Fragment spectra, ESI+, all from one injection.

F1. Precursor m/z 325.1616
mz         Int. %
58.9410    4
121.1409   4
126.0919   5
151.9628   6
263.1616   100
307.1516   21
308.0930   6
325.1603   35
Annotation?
Ion formula C15H26NaO6+; adduct and structure open. This scan alone may not settle the call. tR 2.9 min.
Annotated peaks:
- 325.1603 precursor
- 307.1516 C15H24NaO5+ loss of H2O
- 263.1616 C14H24NaO3+ loss of CH2O3

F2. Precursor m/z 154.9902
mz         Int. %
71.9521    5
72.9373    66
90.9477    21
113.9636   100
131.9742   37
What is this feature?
Likely inorganic or metal-containing ion. tR 2.9 min.

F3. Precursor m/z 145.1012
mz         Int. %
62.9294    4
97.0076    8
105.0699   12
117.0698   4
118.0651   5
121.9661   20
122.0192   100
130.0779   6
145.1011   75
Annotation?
Best ion formula, uncertain: C11H13+. May be an in-source fragment. Some main peaks are unassigned, so the spectrum may be mixed. tR 3.0 min.

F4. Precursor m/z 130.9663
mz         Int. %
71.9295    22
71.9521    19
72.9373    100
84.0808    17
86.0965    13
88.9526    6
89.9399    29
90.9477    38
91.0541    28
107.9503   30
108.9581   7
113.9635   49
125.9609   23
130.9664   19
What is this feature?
Likely inorganic or metal-containing ion. tR 3.0 min.

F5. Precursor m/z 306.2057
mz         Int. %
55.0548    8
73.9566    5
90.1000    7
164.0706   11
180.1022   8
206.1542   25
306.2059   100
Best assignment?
Ion C18H28NO3+, likely [M+H]+ of C18H27NO3; structure open. tR 3.0 min.
Annotated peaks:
- 306.2059 precursor
- 206.1542 C13H20NO+
- 180.1022 C10H14NO2+
- 164.0706 C9H10NO2+
- 55.0548 C4H7+

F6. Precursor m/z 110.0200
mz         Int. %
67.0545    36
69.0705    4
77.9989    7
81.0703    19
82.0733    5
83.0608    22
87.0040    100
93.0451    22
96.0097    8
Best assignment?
Likely magnesium adduct ion: MgC2H4N3O+. This scan alone may not settle the call. tR 3.1 min.

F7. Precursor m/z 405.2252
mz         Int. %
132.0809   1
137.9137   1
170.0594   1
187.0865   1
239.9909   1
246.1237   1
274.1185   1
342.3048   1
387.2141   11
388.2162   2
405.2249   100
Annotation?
Ion C21H34NaO6+, likely [M+Na]+ of C21H34O6; structure open. This scan alone may not settle the call. tR 3.1 min.
Annotated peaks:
- 405.2249 precursor
- 387.2141 C21H32NaO5+ loss of H2O
Chance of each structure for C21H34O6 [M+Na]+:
- Sarcostin, CC(O)C1(O)CCC2(O)C3(O)CC=C4CC(O)CCC4(C)C3CC(O)C12C 14%
- CC(O)C1(O)CCC2(O)C3CC=C4CC(O)CCC4(C)C3C(O)C2(O)C1C 3%
- something else 83%

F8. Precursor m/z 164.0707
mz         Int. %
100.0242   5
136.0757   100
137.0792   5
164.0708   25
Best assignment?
Ion formula C9H10NO2+; adduct and structure open. This scan alone may not settle the call. tR 3.1 min.
Annotated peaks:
- 164.0708 precursor
- 136.0757 C8H10NO+ loss of CO
Chance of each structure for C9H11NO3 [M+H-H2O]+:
- Tyrosine, NC(Cc1ccc(O)cc1)C(=O)O 25%
- something else 75%

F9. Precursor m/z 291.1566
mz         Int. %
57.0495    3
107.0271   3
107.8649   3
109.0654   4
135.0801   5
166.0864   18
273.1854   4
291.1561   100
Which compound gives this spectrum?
Best ion formula, uncertain: C15H24NaO4+. This scan alone may not settle the call. tR 3.1 min.

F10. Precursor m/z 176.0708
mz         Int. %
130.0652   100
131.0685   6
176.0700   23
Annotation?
[M+H]+ of C10H9NO2, probably Indole-3-acetic acid, O=C(O)Cc1c[nH]c2ccccc12. Class: Indoles and derivatives. tR 3.2 min.
Annotated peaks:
- 176.0700 precursor
- 130.0652 C9H8N+ indolylmethyl (quinolinium)
Chance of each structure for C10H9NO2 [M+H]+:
- Indole-3-acetic acid, O=C(O)Cc1c[nH]c2ccccc12 76%
- something else 24%

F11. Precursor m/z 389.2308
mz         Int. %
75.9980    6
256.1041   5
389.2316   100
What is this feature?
Best ion formula, uncertain: C21H34NaO5+. This scan alone may not settle the call. tR 3.2 min.

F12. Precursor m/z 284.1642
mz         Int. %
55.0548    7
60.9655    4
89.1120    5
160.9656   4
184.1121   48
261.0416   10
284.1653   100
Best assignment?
Ion C18H22NO2+, likely [M+H]+ of C18H21NO2; structure open. This scan alone may not settle the call. tR 3.2 min.
Annotated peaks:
- 284.1653 precursor
- 184.1121 C13H14N+
- 55.0548 C4H7+

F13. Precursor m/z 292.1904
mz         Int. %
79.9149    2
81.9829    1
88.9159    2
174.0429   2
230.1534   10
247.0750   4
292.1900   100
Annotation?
Ion C17H26NO3+, likely [M+H]+ of C17H25NO3; structure open. tR 3.2 min.
Annotated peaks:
- 292.1900 precursor
- 230.1534 C15H20NO+ loss of C2H6O2

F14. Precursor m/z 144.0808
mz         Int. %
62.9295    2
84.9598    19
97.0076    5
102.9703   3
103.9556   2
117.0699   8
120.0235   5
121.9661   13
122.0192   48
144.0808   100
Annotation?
Ion formula C10H10N+; adduct and structure open. May be an in-source fragment. tR 3.2 min.

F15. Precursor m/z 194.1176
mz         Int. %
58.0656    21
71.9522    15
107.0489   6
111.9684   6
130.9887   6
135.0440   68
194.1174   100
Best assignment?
Ion C11H16NO2+, likely [M]+ of C11H16NO2; structure open. tR 3.3 min.
Annotated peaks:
- 194.1174 precursor
- 135.0440 C8H7O2+ loss of C3H9N
- 107.0489 C7H7O+ loss of C4H9NO
- 58.0656 C3H8N+
Chance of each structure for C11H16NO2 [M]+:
- (4-carboxyphenyl)methyl-trimethylazanium, C[N+](C)(C)Cc1ccc(C(=O)O)cc1 48%
- (3-carboxyphenyl)methyl-trimethylazanium, C[N+](C)(C)Cc1cccc(C(=O)O)c1 3%
- something else 49%

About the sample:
Organism: Rattus
Instrument: Q Exactive
Study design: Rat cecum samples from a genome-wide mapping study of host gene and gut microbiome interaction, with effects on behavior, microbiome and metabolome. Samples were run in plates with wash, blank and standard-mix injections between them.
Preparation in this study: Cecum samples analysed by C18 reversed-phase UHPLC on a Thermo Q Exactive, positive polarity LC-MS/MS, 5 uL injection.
Material: cecum
Method: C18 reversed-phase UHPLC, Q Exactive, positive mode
Project: SEED - Rat Cecum
Keywords: SEED, CMI, rat, cecum
